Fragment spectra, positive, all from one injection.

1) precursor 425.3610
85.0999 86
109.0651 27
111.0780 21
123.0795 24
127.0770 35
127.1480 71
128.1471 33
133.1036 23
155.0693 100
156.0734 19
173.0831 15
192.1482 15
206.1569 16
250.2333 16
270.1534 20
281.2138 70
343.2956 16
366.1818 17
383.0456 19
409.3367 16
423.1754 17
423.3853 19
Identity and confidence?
Peaks explained: 155.0693 C8H11O3+, 127.1480 C9H19+. [M+H]+ of C26H48O4; best candidate, uncertain: DINCH, CC(C)CCCCCCOC(=O)C1CCCCC1C(=O)OCCCCCCC(C)C. Much of the strong signal is not assigned to this ion. tR 9.5 min.

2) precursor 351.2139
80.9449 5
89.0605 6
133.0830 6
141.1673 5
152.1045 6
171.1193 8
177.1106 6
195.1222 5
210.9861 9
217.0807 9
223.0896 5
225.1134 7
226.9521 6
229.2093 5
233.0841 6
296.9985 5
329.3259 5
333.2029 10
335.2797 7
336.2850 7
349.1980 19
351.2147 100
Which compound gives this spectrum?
Neutral losses: H2O to 333.2029. Fragments with one fitting formula: 89.0605 C4H9O2+. Often a marker: 89.0605 (polyethylene glycol unit); isomers are possible. Formula: undetermined. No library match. tR 9.8 min.

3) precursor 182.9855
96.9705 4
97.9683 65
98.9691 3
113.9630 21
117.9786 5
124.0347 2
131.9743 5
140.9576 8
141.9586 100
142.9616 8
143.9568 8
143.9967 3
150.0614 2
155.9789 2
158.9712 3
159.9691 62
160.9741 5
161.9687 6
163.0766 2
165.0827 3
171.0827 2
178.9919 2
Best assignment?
Likely inorganic or metal-containing ion. Estimated probability 0.80. tR 10.0 min.

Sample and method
Listed for the study as a whole: Homo sapiens, environmental samples
Mass spectrometer: maXis
Preparation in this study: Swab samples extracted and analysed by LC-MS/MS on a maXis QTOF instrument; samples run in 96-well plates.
Material: house floor surface
Dataset: Amazon skin and environmental samples
